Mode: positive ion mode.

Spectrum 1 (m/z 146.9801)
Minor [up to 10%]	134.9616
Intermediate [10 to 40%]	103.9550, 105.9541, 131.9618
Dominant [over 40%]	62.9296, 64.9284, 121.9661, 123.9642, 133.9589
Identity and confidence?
Reads as inorganic or metal-containing ion. (p = 0.80). RT = 513 s

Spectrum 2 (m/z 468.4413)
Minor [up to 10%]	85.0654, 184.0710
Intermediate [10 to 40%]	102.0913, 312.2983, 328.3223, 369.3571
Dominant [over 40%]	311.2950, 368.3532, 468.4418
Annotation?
Tentatively CCCCCCCCCCCCCCCCCC(=O)OCCN1C(C)(C)CC(O)CC1(C)C or a related isomer (C29H57NO3, [M+H]+). (p = 0.62). RT = 518 s.
Chance of each structure for C29H57NO3 [M+H]+: CCCCCCCCCCCCCCCCCC(=O)OCCN1C(C)(C)CC(O)CC1(C)C: 62%; other: 38%
Annotated peaks: m/z 468.4418 C29H58NO3+ precursor; m/z 368.3532 C23H46NO2+; m/z 328.3223 C20H42NO2+; m/z 311.2950 C20H39O2+; m/z 102.0913 C5H12NO+; m/z 85.0654 C5H9O+

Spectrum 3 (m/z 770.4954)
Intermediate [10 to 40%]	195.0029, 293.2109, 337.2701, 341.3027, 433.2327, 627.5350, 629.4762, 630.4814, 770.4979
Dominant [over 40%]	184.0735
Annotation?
Tentative composition C41H73NO10P+. RT = 535 s

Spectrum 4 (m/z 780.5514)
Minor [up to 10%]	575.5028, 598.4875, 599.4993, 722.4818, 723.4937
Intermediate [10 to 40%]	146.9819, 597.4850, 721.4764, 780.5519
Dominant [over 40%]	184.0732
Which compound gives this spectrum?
Tentative composition C42H80NNaO8P+. (p = 0.62). RT = 539 s.
Annotated peaks: m/z 780.5519 C42H80NNaO8P+ precursor; m/z 723.4937 C39H73NaO8P+; m/z 146.9819 C2H5NaO4P+

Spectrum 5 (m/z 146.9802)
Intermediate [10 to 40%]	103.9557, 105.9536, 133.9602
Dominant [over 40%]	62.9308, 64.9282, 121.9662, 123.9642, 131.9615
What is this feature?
Reads as inorganic or metal-containing ion. (p = 0.80). RT = 548 s

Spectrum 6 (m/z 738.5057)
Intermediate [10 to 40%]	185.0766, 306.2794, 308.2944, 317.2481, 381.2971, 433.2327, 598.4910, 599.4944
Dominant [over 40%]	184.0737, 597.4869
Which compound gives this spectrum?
Ion formula C41H73NO8P+; adduct and structure open. RT = 554 s

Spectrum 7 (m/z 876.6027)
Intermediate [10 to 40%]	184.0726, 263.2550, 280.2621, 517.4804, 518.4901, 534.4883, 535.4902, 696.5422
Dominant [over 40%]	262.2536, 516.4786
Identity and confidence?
A weak lead: Hex2Cer 34:2;O3, C46H85NO14, [M+H]+. (p = 0.68). RT = 565 s.
Annotated peaks: m/z 696.5422 C40H74NO8+; m/z 534.4883 C34H64NO3+; m/z 516.4786 C34H62NO2+; m/z 262.2536 C18H32N+; m/z 184.0726 C9H12O4+•

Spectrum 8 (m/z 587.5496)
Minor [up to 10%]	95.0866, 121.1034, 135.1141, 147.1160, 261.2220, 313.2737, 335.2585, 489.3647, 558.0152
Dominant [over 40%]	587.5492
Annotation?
Ion formula C36H72N2NaO2+; adduct and structure open. This ion alone may not settle the call. RT = 571 s

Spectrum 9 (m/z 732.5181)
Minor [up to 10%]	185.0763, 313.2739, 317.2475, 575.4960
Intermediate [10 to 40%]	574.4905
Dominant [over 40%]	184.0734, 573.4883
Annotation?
Tentative composition C39H75NO9P+. (p = 0.61). RT = 572 s.
Annotated peaks: m/z 573.4883 C37H65O4+; m/z 317.2475 C21H33O2+; m/z 313.2739 C19H37O3+; m/z 184.0734 C5H15NO4P+

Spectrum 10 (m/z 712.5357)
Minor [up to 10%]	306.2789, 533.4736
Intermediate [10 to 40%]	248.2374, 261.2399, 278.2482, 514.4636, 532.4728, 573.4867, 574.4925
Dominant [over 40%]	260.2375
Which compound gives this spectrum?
A weak lead: HexCer 34:3;O3, C40H73NO9, [M+H]+. (p = 0.58). RT = 575 s.
Annotated peaks: m/z 533.4736 C38H61O+; m/z 532.4728 C34H62NO3+; m/z 514.4636 C34H60NO2+; m/z 306.2789 C20H36NO+; m/z 278.2482 C18H32NO+; m/z 260.2375 C18H30N+; m/z 248.2374 C17H30N+

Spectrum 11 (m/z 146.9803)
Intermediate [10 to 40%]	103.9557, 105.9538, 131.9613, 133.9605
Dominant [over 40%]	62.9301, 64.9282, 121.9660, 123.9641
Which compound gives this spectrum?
Reads as inorganic or metal-containing ion. (p = 0.80). RT = 579 s

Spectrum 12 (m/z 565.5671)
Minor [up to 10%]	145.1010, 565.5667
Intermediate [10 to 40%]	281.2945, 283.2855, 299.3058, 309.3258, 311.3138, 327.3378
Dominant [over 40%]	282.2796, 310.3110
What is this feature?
Tentatively N-[2-(hexadecanoylamino)ethyl]octadecanamide, CCCCCCCCCCCCCCCCCC(=O)NCCNC(=O)CCCCCCCCCCCCCCC or a related isomer (C36H72N2O2, [M+H]+). (p = 0.52). RT = 583 s.
Chance of each structure for C36H72N2O2 [M+H]+: N-[2-(hexadecanoylamino)ethyl]octadecanamide, CCCCCCCCCCCCCCCCCC(=O)NCCNC(=O)CCCCCCCCCCCCCCC: 48%; other: 52%
Annotated peaks: m/z 565.5667 C36H73N2O2+ precursor; m/z 327.3378 C20H43N2O+; m/z 310.3110 C20H40NO+; m/z 309.3258 C20H41N2+; m/z 299.3058 C18H39N2O+; m/z 282.2796 C18H36NO+; m/z 281.2945 C18H37N2+; m/z 145.1010 C11H13+

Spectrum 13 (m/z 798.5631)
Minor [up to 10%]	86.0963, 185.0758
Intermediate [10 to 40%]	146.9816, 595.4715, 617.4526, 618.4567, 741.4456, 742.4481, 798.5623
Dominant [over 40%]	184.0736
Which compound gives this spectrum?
Probably PC 36:4;O, C44H80NO9P, as [M+H]+. This scan alone may not settle the call. (p = 0.86). RT = 595 s.
Annotated peaks: m/z 798.5623 C44H81NO9P+ precursor; m/z 595.4715 C32H68O7P+; m/z 184.0736 C5H15NO4P+; m/z 86.0963 C5H12N+

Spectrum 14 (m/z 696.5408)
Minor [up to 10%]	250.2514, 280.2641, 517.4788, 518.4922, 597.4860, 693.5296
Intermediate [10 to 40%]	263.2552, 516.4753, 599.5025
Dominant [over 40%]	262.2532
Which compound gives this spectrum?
A weak lead: HexCer 34:3;O2, C40H73NO8, [M+H]+. (p = 0.64). RT = 599 s.
Annotated peaks: m/z 599.5025 C39H67O4+; m/z 518.4922 C34H64NO2+; m/z 280.2641 C18H34NO+; m/z 262.2532 C18H32N+

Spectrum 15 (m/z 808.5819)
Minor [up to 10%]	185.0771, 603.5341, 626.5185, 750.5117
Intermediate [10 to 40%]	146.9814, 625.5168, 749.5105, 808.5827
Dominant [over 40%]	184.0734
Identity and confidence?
Tentative composition C44H84NNaO8P+. This ion alone may not settle the call. (p = 0.73). RT = 605 s.
Annotated peaks: m/z 808.5827 C44H84NNaO8P+ precursor; m/z 749.5105 C41H75NaO8P+; m/z 146.9814 C2H5NaO4P+

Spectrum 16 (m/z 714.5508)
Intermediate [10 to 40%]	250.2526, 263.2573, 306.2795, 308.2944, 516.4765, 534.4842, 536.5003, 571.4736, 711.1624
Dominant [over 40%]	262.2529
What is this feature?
A weak lead: HexCer 34:2;O3, C40H75NO9, [M+H]+. (p = 0.68). RT = 606 s.
Annotated peaks: m/z 571.4736 C37H63O4+; m/z 308.2944 C20H38NO+; m/z 306.2795 C20H36NO+; m/z 262.2529 C18H32N+; m/z 250.2526 C17H32N+

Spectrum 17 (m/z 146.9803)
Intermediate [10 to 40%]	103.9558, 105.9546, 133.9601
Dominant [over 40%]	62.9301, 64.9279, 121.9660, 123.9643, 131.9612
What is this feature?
Reads as inorganic or metal-containing ion. (p = 0.80). RT = 608 s

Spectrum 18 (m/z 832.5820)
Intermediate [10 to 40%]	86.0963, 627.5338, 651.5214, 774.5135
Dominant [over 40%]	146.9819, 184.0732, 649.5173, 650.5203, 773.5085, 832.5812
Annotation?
Tentative composition C46H84NNaO8P+. (p = 0.61). RT = 619 s.
Annotated peaks: m/z 773.5085 C43H75NaO8P+; m/z 146.9819 C2H5NaO4P+; m/z 86.0963 C5H12N+

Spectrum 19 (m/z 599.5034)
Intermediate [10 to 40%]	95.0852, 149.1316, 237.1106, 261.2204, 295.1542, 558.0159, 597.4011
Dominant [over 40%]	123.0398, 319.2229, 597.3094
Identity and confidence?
Tentative composition C39H67O4+. This scan alone may not settle the call. RT = 619 s

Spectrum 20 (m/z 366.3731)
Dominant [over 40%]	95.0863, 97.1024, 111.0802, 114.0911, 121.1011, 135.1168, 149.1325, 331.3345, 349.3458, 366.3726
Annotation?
A weak lead: FA 24:1 amide, C24H47NO, [M+H]+. (p = 0.52). RT = 624 s.
Annotated peaks: m/z 366.3726 C24H48NO+ precursor; m/z 149.1325 C11H17+; m/z 135.1168 C10H15+; m/z 121.1011 C9H13+; m/z 114.0911 C6H12NO+; m/z 111.0802 C7H11O+; m/z 95.0863 C7H11+

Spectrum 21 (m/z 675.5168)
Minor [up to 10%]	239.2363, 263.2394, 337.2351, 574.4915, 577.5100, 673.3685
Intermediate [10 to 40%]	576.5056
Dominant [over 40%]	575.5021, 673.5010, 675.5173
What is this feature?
Tentative composition C39H72NaO7+. This scan alone may not settle the call. RT = 628 s

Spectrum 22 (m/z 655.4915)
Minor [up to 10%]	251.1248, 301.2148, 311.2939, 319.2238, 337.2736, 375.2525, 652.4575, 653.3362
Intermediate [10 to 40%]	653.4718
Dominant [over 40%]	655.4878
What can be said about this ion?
Tentative composition C39H68NaO6+. This scan alone may not settle the call. RT = 631 s

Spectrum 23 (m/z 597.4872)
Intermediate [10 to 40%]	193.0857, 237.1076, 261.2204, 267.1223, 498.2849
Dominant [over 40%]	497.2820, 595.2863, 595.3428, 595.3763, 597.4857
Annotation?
Tentative composition C37H66NaO4+. This ion alone may not settle the call. Some main peaks are unassigned, so the spectrum may be mixed. RT = 633 s

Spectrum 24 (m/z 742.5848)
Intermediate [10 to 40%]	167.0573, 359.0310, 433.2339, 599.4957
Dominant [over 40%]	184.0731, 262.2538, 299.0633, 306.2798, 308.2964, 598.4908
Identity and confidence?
No confident formula. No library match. RT = 636 s

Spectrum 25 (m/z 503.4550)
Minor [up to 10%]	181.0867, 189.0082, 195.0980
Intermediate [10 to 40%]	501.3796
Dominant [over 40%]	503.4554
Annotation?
Ion formula C30H60N2NaO2+; adduct and structure open. This ion alone may not settle the call. RT = 638 s

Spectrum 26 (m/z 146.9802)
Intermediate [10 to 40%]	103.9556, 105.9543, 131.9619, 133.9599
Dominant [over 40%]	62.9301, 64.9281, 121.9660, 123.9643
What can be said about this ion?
Reads as inorganic or metal-containing ion. (p = 0.80). RT = 641 s

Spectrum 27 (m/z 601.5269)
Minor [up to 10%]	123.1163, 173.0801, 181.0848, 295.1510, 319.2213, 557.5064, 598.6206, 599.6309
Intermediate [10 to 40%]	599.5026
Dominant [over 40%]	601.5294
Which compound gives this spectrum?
Reads as inorganic or metal-containing ion. This scan alone may not settle the call. (p = 0.74). RT = 644 s

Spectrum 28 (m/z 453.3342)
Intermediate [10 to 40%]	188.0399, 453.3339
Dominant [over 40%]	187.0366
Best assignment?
Tentative composition C28H46NaO3+. (p = 0.58). RT = 645 s.
Chance of each structure for C28H46O3 [M+Na]+: Cc1c(O)cc2c(c1C=O)OC(C)(CCCC(C)CCCC(C)CCCC(C)C)CC2: 11%; Cc1cc(O)c(C=O)c2c1OC(C)(CCCC(C)CCCC(C)CCCC(C)C)CC2: 10%; CC(=O)c1c(O)ccc2c1OC(C)(CCCC(C)CCCC(C)CCCC(C)C)CC2: 6%; CC(=O)c1cc2c(cc1O)OC(C)(CCCC(C)CCCC(C)CCCC(C)C)CC2: 4%; other: 69%
Annotated peaks: m/z 453.3339 C28H46NaO3+ precursor; m/z 187.0366 C9H8NaO3+

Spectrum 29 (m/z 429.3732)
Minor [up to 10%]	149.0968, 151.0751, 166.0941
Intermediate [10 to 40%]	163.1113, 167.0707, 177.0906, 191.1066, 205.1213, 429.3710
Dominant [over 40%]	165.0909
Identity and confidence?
Tentative composition C29H49O2+. (p = 0.58). RT = 645 s.
Chance of each structure: Cc1c(C)c2c(c(C)c1O)C=CC(C)(CCCC(C)CCCC(C)CCCC(C)C)O2 as [M+H]+: 30%; Tocopherylquinone, CC1=C(C)C(=O)C(CCC(C)(O)CCCC(C)CCCC(C)CCCC(C)C)=C(C)C1=O as [M+H-H2O]+: 7%; other: 63%
Annotated peaks: m/z 429.3710 C29H49O2+ precursor; m/z 191.1066 C12H15O2+; m/z 177.0906 C11H13O2+; m/z 165.0909 C10H13O2+; m/z 163.1113 C11H15O+; m/z 151.0751 C9H11O2+; m/z 149.0968 C10H13O+

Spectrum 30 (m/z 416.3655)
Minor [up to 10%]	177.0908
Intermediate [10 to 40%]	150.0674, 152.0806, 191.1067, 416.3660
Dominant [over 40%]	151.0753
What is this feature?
Candidate ion formulas, none certain: C24H51NO2P+ (61% of fragment height). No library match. RT = 657 s

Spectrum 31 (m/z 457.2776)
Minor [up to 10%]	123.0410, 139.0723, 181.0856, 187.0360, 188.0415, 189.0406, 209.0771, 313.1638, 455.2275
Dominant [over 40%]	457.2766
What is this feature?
Tentative composition C22H42NaO8+. This scan alone may not settle the call. RT = 660 s

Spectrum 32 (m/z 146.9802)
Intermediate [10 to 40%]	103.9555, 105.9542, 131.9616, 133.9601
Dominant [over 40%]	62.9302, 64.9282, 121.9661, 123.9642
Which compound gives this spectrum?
Reads as inorganic or metal-containing ion. (p = 0.80). RT = 672 s

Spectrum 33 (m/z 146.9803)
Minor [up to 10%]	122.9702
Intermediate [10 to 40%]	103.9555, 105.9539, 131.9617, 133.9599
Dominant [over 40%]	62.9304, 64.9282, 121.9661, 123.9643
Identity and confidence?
Reads as inorganic or metal-containing ion. (p = 0.80). RT = 704 s

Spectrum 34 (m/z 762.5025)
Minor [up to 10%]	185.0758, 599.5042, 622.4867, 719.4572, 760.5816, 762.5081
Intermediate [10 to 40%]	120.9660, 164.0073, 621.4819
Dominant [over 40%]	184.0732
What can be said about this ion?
Tentative composition C41H74NNaO8P+. This scan alone may not settle the call. (p = 0.89). RT = 712 s.
Annotated peaks: m/z 762.5081 C41H74NNaO8P+ precursor; m/z 599.5042 C39H67O4+; m/z 164.0073 C6H5NaO4+•

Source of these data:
Source given for the study: food metagenome
Mass spectrometer: maXis
Preparation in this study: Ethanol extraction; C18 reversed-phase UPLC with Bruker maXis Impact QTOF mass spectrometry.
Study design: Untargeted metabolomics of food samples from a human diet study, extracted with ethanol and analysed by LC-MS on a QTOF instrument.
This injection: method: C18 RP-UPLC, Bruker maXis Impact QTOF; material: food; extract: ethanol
Project: ONR - Human Diet - QTOF
